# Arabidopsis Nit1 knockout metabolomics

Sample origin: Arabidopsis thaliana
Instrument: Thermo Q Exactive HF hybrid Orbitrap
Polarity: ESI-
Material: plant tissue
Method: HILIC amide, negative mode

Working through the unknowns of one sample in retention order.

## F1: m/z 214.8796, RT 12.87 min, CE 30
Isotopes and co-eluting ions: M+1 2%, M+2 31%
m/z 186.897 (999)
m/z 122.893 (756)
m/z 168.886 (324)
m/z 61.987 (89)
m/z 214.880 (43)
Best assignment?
Likely inorganic or metal-containing ion. (p = 0.80)

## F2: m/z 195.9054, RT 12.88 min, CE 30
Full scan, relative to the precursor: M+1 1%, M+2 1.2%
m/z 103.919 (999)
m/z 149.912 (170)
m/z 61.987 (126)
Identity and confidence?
Likely inorganic or metal-containing ion. (p = 0.80)

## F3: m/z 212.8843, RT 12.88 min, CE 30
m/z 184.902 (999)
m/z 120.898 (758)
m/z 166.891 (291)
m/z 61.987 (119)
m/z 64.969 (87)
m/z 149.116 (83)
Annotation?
Likely inorganic or metal-containing ion. (p = 0.80)

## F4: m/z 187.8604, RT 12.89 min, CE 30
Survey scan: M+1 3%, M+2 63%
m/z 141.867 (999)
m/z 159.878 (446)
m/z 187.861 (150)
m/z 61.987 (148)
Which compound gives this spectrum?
Likely inorganic or metal-containing ion. (p = 0.80)

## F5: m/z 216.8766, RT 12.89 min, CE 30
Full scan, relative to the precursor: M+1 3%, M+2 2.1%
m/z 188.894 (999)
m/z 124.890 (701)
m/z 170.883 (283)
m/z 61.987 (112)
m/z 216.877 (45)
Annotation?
Likely inorganic or metal-containing ion. (p = 0.80)

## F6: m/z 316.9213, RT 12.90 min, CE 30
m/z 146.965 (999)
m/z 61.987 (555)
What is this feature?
Likely inorganic or metal-containing ion. (p = 0.65)

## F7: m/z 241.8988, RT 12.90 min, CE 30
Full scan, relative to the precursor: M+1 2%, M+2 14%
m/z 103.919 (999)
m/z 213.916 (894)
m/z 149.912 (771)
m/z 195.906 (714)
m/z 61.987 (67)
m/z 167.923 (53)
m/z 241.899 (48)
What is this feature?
Likely inorganic or metal-containing ion. (p = 0.80)

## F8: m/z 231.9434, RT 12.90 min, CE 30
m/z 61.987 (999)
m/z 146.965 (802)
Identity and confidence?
Likely inorganic or metal-containing ion. (p = 0.80)

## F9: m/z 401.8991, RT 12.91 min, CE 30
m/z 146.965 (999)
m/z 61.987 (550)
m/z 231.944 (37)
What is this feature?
Probably not a sample metabolite as such: salt cluster ion, N5O15Na4-. (p = 0.97)

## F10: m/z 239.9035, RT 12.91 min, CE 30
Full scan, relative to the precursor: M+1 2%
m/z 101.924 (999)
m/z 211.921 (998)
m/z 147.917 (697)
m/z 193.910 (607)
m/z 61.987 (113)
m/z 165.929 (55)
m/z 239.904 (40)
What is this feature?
Likely inorganic or metal-containing ion. (p = 0.80)

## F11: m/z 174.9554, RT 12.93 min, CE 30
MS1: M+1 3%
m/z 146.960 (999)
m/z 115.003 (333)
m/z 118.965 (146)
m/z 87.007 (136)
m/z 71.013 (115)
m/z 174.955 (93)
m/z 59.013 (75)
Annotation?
Likely inorganic or metal-containing ion. (p = 0.80)

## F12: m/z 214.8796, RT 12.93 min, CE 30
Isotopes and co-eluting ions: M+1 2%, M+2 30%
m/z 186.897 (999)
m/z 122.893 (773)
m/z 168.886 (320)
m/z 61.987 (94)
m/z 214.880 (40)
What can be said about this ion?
Likely inorganic or metal-containing ion. (p = 0.80)

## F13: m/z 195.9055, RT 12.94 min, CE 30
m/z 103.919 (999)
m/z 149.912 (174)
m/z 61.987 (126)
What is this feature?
Likely inorganic or metal-containing ion. (p = 0.80)

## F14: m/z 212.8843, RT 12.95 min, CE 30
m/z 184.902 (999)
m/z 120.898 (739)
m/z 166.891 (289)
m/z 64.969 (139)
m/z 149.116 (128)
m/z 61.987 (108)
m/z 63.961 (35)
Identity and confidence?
Likely inorganic or metal-containing ion. (p = 0.80)

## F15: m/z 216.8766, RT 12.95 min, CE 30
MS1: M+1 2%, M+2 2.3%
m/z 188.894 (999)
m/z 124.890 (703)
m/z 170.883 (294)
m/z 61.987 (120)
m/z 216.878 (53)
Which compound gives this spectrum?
Likely inorganic or metal-containing ion. (p = 0.80)

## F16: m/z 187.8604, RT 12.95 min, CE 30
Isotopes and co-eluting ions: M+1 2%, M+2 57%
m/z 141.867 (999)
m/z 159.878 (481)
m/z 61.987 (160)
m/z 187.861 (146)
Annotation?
Likely inorganic or metal-containing ion. (p = 0.80)

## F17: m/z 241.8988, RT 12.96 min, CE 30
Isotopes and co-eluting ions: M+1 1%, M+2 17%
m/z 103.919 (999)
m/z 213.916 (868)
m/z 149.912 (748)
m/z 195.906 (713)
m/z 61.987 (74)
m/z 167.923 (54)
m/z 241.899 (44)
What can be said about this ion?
Likely inorganic or metal-containing ion. (p = 0.80)

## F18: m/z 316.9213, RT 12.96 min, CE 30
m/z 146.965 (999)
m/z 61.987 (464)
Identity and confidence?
Probably not a sample metabolite as such: salt cluster ion, N4O12Na3-. (p = 0.90)

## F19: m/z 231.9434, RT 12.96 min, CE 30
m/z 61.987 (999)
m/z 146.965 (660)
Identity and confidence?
Likely inorganic or metal-containing ion. (p = 0.80)

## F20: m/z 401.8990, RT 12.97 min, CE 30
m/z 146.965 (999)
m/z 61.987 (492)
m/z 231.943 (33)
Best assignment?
Probably not a sample metabolite as such: salt cluster ion, N5O15Na4-. (p = 0.97)

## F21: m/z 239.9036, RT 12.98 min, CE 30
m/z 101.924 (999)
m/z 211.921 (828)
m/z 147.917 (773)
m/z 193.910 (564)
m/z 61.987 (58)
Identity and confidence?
Likely inorganic or metal-containing ion. (p = 0.80)

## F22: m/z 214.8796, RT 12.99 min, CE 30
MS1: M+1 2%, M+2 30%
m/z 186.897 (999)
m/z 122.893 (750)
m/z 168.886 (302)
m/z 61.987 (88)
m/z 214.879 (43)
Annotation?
Likely inorganic or metal-containing ion. (p = 0.80)

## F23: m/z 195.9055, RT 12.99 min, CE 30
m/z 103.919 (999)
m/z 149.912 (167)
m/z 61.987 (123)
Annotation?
Likely inorganic or metal-containing ion. (p = 0.80)

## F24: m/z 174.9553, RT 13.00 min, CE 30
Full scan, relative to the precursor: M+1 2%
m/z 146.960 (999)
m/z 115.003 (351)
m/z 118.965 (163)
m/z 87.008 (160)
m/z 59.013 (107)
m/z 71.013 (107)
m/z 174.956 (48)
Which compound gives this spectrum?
Likely inorganic or metal-containing ion. (p = 0.80)

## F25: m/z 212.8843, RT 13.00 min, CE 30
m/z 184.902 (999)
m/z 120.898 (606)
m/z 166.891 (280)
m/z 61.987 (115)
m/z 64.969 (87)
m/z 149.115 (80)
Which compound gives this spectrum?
Likely inorganic or metal-containing ion. (p = 0.80)

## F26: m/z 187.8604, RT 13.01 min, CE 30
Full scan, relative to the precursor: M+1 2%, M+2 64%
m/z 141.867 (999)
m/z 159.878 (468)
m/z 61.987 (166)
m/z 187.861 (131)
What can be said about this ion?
Likely inorganic or metal-containing ion. (p = 0.80)

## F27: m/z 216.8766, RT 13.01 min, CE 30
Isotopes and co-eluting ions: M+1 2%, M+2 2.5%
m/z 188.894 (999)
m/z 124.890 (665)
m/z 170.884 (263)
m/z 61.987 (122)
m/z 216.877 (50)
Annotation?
Likely inorganic or metal-containing ion. (p = 0.80)

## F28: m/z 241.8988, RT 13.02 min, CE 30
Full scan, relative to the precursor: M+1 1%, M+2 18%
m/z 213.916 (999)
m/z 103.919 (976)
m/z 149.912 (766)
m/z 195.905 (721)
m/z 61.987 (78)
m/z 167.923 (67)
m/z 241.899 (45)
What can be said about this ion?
Likely inorganic or metal-containing ion. (p = 0.80)

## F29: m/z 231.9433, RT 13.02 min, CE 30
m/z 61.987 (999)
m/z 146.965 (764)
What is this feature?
Probably not a sample metabolite as such: salt cluster ion, N3O9Na2-. (p = 0.97)

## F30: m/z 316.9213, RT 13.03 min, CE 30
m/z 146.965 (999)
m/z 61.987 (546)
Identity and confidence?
Probably not a sample metabolite as such: salt cluster ion, N4O12Na3-. A better scan would help confirm this. (p = 0.89)
